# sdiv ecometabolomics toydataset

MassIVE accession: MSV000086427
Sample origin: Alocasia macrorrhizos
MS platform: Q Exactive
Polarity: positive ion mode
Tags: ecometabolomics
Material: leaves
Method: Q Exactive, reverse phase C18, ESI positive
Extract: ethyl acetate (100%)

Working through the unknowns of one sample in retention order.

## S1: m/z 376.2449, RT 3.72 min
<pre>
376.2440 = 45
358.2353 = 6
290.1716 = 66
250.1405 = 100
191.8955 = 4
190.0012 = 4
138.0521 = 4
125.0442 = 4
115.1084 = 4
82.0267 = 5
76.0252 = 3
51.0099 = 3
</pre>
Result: Best ion formula, uncertain: C20H35NNaO4+. This ion alone may not settle the call.
Peak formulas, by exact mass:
- 376.2440 = precursor
- 358.2353 = C20H33NNaO3+ (loss of H2O)
- 290.1716 = C15H25NNaO3+ (loss of C5H10O)
- 250.1405 = C12H21NNaO3+ (loss of C8H14O)
- 138.0521 = C5H9NNaO2+
- 82.0267 = C2H5NNaO+

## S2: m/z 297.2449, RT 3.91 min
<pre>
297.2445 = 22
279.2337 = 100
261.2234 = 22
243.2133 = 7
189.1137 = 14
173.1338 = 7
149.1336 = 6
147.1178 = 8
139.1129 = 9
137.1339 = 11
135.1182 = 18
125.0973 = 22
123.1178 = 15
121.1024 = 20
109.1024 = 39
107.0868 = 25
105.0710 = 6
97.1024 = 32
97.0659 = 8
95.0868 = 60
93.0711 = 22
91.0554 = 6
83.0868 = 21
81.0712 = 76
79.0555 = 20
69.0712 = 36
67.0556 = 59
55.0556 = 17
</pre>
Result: The ion is C18H33O3+. A better scan would help confirm this.
Peak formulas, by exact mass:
- 297.2445 = precursor
- 279.2337 = C18H31O2+ (loss of H2O)
- 261.2234 = C18H29O+ (loss of 2 H2O)
- 243.2133 = C18H27+ (loss of 3 H2O)
- 149.1336 = C11H17+ (loss of C7H16O3)
- 147.1178 = C11H15+ (loss of C7H18O3)
- 139.1129 = C9H15O+ (loss of C9H18O2)
- 137.1339 = C10H17+ (loss of C8H16O3)
- 135.1182 = C10H15+ (loss of C8H18O3)
- 125.0973 = C8H13O+ (loss of C10H20O2)
- 123.1178 = C9H15+ (loss of C9H18O3)
- 121.1024 = C9H13+ (loss of C9H20O3)
- 109.1024 = C8H13+ (loss of C10H20O3)
- 107.0868 = C8H11+ (loss of C10H22O3)
- 105.0710 = C8H9+ (loss of C10H24O3)
- 97.1024 = C7H13+
- 97.0659 = C6H9O+
- 95.0868 = C7H11+
- 93.0711 = C7H9+
- 91.0554 = C7H7+
- 83.0868 = C6H11+
- 81.0712 = C6H9+
- 79.0555 = C6H7+
- 69.0712 = C5H9+
- 67.0556 = C5H7+
- 55.0556 = C4H7+

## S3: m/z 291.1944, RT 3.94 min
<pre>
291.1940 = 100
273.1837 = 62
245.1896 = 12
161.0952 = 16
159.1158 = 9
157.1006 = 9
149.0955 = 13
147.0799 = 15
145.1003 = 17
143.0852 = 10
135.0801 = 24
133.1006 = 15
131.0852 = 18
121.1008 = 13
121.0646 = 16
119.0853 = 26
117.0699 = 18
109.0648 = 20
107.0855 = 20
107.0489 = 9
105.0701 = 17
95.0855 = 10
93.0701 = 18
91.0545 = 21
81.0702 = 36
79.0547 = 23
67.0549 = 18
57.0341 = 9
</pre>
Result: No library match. Tentative formulas, best first: C16H28NaO3+, score 0.10. Precursor loses H2O to 273.1837, CH2O2 to 245.1896. Small ions: 105.0701 C8H9+, 93.0701 C7H9+, 91.0545 C7H7+, 81.0702 C6H9+, 79.0547 C6H7+, 67.0549 C5H7+, 57.0341 C3H5O+.

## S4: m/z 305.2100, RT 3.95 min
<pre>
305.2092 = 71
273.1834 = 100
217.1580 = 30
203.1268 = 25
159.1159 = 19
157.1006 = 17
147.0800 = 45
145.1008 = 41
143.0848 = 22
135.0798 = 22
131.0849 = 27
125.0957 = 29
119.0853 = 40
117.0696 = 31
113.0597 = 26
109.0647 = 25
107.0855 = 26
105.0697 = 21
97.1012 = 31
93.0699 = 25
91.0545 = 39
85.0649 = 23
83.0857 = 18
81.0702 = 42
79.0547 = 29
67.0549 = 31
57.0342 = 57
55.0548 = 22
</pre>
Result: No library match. Formula: undetermined. Precursor loses CH4O to 273.1834. Small ions: 97.1012 C7H13+, 93.0699 C7H9+, 91.0545 C7H7+, 83.0857 C6H11+, 81.0702 C6H9+, 79.0547 C6H7+, 67.0549 C5H7+, 57.0342 C3H5O+, 55.0548 C4H7+.

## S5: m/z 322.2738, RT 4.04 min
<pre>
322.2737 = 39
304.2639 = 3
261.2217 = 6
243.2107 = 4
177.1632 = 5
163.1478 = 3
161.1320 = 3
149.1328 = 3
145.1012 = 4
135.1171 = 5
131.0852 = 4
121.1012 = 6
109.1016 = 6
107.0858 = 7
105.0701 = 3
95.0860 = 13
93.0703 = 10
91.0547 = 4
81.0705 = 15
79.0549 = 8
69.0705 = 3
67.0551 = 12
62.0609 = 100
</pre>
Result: Tentatively the lipid NAE 18:3 (C20H35NO2, [M+H]+).
Peak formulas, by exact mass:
- 322.2737 = precursor
- 261.2217 = C18H29O+ (loss of C2H7NO)
- 243.2107 = C18H27+ (loss of C2H9NO2)
- 177.1632 = C13H21+ (loss of C7H15NO2)
- 135.1171 = C10H15+ (loss of C10H21NO2)
- 131.0852 = C10H11+ (loss of C10H25NO2)
- 121.1012 = C9H13+
- 109.1016 = C8H13+
- 107.0858 = C8H11+
- 95.0860 = C7H11+
- 93.0703 = C7H9+
- 81.0705 = C6H9+
- 79.0549 = C6H7+
- 67.0551 = C5H7+
- 62.0609 = C2H8NO+

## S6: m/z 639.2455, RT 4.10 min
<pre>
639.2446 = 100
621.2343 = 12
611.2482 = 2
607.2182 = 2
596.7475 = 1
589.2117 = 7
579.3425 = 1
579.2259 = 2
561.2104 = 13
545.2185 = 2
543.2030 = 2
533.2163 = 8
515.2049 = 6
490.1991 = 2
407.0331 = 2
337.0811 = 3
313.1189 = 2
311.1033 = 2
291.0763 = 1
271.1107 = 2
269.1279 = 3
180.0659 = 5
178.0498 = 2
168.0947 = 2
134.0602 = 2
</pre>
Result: Best ion formula, uncertain: C35H35N4O8+.
Peak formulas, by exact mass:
- 639.2446 = precursor
- 621.2343 = C35H33N4O7+ (loss of H2O)
- 611.2482 = C34H35N4O7+ (loss of CO)
- 607.2182 = C34H31N4O7+ (loss of CH4O)
- 589.2117 = C34H29N4O6+ (loss of CH6O2)
- 579.2259 = C33H31N4O6+ (loss of C2H4O2)
- 515.2049 = C31H31O7+ (loss of C4H4N4O)
- 490.1991 = C27H28N3O6+ (loss of C8H7NO2)
- 313.1189 = C17H17N2O4+
- 311.1033 = C17H15N2O4+
- 291.0763 = C17H11N2O3+
- 180.0659 = C9H10NO3+
- 178.0498 = C9H8NO3+
- 134.0602 = C8H8NO+
Possible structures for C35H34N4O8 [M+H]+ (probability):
- 0.08 C=Cc1c(C)c2cc3nc(c4c5[nH]c(cc6nc(cc1[nH]2)C(C)(O)C6(O)CC)c(C)c5C(=O)C4(O)C(=O)OC)C(C=CC(=O)O)=C3C (in silico)
- 0.04 CCC1=C(C)c2cc3[nH]c(cc4nc(c5c6[nH]c(cc1n2)c(C)c6C(=O)C5(O)C(=O)OC)C(C=CC(=O)O)=C4C)c(C)c3C(O)CO (in silico)
- 0.88 something else

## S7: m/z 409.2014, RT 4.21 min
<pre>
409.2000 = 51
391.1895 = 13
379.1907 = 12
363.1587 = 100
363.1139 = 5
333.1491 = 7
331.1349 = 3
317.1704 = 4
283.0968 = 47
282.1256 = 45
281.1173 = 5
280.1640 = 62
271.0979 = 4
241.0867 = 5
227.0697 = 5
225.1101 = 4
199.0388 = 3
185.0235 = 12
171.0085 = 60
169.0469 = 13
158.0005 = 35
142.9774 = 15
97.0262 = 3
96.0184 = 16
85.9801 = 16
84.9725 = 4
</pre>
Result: C25H29O5+; most likely C25H28O5 as [M+H]+. No structure assigned. A better scan would help confirm this.
Peak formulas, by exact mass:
- 409.2000 = precursor
- 391.1895 = C25H27O4+ (loss of H2O)
- 379.1907 = C24H27O4+ (loss of CH2O)
- 363.1587 = C23H23O4+ (loss of C2H6O)
- 333.1491 = C22H21O3+ (loss of C3H8O2)
- 283.0968 = C17H15O4+ (loss of C8H14O)
- 281.1173 = C18H17O3+ (loss of C7H12O2)
- 271.0979 = C16H15O4+ (loss of C9H14O)
- 241.0867 = C15H13O3+ (loss of C10H16O2)
- 227.0697 = C14H11O3+ (loss of C11H18O2)

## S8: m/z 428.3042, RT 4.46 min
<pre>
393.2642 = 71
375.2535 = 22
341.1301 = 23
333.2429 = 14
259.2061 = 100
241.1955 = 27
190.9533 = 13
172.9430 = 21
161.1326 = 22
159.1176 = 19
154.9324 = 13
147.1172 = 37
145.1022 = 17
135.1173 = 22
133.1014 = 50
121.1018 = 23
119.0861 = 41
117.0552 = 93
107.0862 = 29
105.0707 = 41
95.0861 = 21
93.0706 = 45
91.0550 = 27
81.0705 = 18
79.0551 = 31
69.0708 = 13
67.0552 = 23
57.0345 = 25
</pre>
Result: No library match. Formula: undetermined. Small ions: 159.1176 C12H15+, 147.1172 C11H15+, 145.1022 C11H13+, 135.1173 C10H15+, 133.1014 C10H13+, 121.1018 C9H13+, 119.0861 C9H11+, 117.0552 C5H9O3+, 107.0862 C8H11+, 105.0707 C8H9+, 95.0861 C7H11+, 93.0706 C7H9+, 91.0550 C7H7+, 81.0705 C6H9+, 79.0551 C6H7+, 69.0708 C5H9+, 67.0552 C5H7+, 57.0345 C3H5O+.

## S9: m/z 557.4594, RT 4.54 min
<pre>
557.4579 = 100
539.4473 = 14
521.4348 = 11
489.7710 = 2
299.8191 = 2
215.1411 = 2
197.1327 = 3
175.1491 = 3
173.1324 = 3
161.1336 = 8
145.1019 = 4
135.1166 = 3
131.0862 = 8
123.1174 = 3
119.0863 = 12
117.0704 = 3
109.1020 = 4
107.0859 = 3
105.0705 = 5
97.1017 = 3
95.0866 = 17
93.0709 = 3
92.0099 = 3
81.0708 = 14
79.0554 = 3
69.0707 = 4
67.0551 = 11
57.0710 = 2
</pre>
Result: Best ion formula, uncertain: C36H61O4+.
Peak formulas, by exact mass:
- 557.4579 = precursor
- 539.4473 = C36H59O3+ (loss of H2O)
- 521.4348 = C36H57O2+ (loss of 2 H2O)
- 197.1327 = C15H17+
- 175.1491 = C13H19+
- 173.1324 = C13H17+
- 161.1336 = C12H17+
- 145.1019 = C11H13+
- 135.1166 = C10H15+
- 131.0862 = C10H11+
- 123.1174 = C9H15+
- 119.0863 = C9H11+
- 117.0704 = C9H9+
- 109.1020 = C8H13+
- 107.0859 = C8H11+
- 105.0705 = C8H9+
- 97.1017 = C7H13+
- 95.0866 = C7H11+
- 93.0709 = C7H9+
- 81.0708 = C6H9+
- 79.0554 = C6H7+
- 69.0707 = C5H9+
- 67.0551 = C5H7+
- 57.0710 = C4H9+

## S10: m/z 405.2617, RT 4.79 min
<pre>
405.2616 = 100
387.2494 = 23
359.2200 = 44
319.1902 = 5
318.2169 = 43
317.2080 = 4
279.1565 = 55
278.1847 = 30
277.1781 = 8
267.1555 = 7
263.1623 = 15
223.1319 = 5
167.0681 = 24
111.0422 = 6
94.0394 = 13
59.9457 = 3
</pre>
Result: C22H38NaO5+; most likely C22H38O5 as [M+Na]+. No structure assigned.
Peak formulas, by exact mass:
- 405.2616 = precursor
- 387.2494 = C22H36NaO4+ (loss of H2O)
- 359.2200 = C20H32NaO4+ (loss of C2H6O)
- 317.2080 = C18H30NaO3+ (loss of C4H8O2)
- 279.1565 = C14H24NaO4+ (loss of C8H14O)
- 277.1781 = C15H26NaO3+ (loss of C7H12O2)
- 263.1623 = C14H24NaO3+ (loss of C8H14O2)
- 223.1319 = C11H20NaO3+ (loss of C11H18O2)
- 167.0681 = C7H12NaO3+
- 111.0422 = C4H8NaO2+
Possible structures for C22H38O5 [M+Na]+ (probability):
- 0.23 misoprostol, CCCCC(C)(O)CC=CC1C(O)CC(=O)C1CCCCCCC(=O)OC
- 0.03 15(R)-15-methyl Prostaglandin F2-alpha methyl ester, CCCCCC(C)(O)C=CC1C(O)CC(O)C1CC=CCCCC(=O)OC
- 0.74 something else

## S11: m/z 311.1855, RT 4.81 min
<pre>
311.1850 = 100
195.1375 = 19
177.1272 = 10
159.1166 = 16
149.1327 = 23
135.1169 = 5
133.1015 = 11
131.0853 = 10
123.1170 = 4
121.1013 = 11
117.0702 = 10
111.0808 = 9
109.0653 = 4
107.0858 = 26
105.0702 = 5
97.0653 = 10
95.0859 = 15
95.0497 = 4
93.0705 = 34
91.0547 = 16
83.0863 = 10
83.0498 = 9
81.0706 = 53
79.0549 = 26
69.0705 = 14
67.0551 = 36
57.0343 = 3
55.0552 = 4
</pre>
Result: Best ion formula, uncertain: C17H27O5+. The call may need more than this one scan.
Peak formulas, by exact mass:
- 311.1850 = precursor
- 195.1375 = C12H19O2+ (loss of C5H8O3)
- 177.1272 = C12H17O+ (loss of C5H10O4)
- 159.1166 = C12H15+ (loss of C5H12O5)
- 149.1327 = C11H17+ (loss of C6H10O5)
- 135.1169 = C10H15+ (loss of C7H12O5)
- 133.1015 = C10H13+ (loss of C7H14O5)
- 131.0853 = C10H11+ (loss of C7H16O5)
- 123.1170 = C9H15+ (loss of C8H12O5)
- 121.1013 = C9H13+ (loss of C8H14O5)
- 117.0702 = C9H9+ (loss of C8H18O5)
- 111.0808 = C7H11O+
- 109.0653 = C7H9O+
- 107.0858 = C8H11+
- 105.0702 = C8H9+
- 97.0653 = C6H9O+
- 95.0859 = C7H11+
- 95.0497 = C6H7O+
- 93.0705 = C7H9+
- 91.0547 = C7H7+
- 83.0863 = C6H11+
- 83.0498 = C5H7O+
- 81.0706 = C6H9+
- 79.0549 = C6H7+
- 69.0705 = C5H9+
- 67.0551 = C5H7+
- 57.0343 = C3H5O+
- 55.0552 = C4H7+

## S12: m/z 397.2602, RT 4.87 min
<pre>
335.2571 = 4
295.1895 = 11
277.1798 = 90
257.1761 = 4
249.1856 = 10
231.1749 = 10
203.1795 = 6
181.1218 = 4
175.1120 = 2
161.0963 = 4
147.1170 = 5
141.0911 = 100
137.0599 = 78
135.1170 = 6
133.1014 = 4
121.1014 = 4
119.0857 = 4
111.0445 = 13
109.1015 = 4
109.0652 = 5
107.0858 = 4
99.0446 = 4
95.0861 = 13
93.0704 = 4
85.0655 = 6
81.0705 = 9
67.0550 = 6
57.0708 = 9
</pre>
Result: C22H37O6+; most likely C22H36O6 as [M+H]+. No structure assigned.
Peak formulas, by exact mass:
- 335.2571 = C21H35O3+ (loss of CH2O3)
- 295.1895 = C17H27O4+ (loss of C5H10O2)
- 277.1798 = C17H25O3+ (loss of C5H12O3)
- 257.1761 = C14H25O4+ (loss of C8H12O2)
- 249.1856 = C16H25O2+ (loss of C6H12O4)
- 231.1749 = C16H23O+ (loss of C6H14O5)
- 203.1795 = C15H23+ (loss of C7H14O6)
- 181.1218 = C11H17O2+
- 161.0963 = C11H13O+
- 147.1170 = C11H15+
- 141.0911 = C8H13O2+
- 137.0599 = C8H9O2+
- 135.1170 = C10H15+
- 133.1014 = C10H13+
- 121.1014 = C9H13+
- 111.0445 = C6H7O2+
- 109.1015 = C8H13+
- 109.0652 = C7H9O+
- 95.0861 = C7H11+
- 93.0704 = C7H9+
- 85.0655 = C5H9O+
- 81.0705 = C6H9+
- 67.0550 = C5H7+
- 57.0708 = C4H9+

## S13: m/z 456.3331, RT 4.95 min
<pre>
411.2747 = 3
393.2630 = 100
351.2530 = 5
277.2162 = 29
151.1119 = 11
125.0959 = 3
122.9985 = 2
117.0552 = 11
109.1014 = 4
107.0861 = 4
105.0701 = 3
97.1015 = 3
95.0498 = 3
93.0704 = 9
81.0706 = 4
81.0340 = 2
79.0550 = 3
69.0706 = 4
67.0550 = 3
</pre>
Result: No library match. Tentative formulas, best first: C25H46NO6+, score 0.68. Assuming C25H46NO6+: assigned ions: 393.2630 C23H37O5+, 351.2530 C21H35O4+, 277.2162 C18H29O2+, 151.1119 C10H15O+, 117.0552 C5H9O3+, 109.1014 C8H13+, 107.0861 C8H11+, 93.0704 C7H9+, 81.0706 C6H9+.

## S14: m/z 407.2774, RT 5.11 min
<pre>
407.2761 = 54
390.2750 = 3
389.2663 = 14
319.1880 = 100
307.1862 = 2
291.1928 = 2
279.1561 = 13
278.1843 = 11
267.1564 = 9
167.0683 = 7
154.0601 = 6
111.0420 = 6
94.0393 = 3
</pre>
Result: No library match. Tentative formulas, best first: C22H40NaO5+, score 0.45. Precursor loses H2O to 389.2663.

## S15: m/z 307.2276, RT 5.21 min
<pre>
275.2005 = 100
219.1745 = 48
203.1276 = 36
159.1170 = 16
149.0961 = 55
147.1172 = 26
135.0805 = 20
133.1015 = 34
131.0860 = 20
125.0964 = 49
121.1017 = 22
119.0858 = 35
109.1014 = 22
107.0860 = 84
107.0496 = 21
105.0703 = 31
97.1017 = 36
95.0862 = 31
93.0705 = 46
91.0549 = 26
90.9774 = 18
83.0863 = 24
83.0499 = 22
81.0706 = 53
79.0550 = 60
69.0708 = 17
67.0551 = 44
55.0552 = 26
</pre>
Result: Tentatively the lipid FA 18:4;O methyl ester (C19H30O3, [M+H]+).
Peak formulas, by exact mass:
- 275.2005 = C18H27O2+ (loss of CH4O)
- 219.1745 = C15H23O+ (loss of C4H8O2)
- 159.1170 = C12H15+ (loss of C7H16O3)
- 149.0961 = C10H13O+ (loss of C9H18O2)
- 147.1172 = C11H15+ (loss of C8H16O3)
- 135.0805 = C9H11O+ (loss of C10H20O2)
- 133.1015 = C10H13+ (loss of C9H18O3)
- 131.0860 = C10H11+ (loss of C9H20O3)
- 125.0964 = C8H13O+ (loss of C11H18O2)
- 121.1017 = C9H13+ (loss of C10H18O3)
- 119.0858 = C9H11+ (loss of C10H20O3)
- 109.1014 = C8H13+ (loss of C11H18O3)
- 107.0860 = C8H11+
- 107.0496 = C7H7O+
- 105.0703 = C8H9+
- 97.1017 = C7H13+
- 95.0862 = C7H11+
- 93.0705 = C7H9+
- 91.0549 = C7H7+
- 83.0863 = C6H11+
- 83.0499 = C5H7O+
- 81.0706 = C6H9+
- 79.0550 = C6H7+
- 69.0708 = C5H9+
- 67.0551 = C5H7+
- 55.0552 = C4H7+
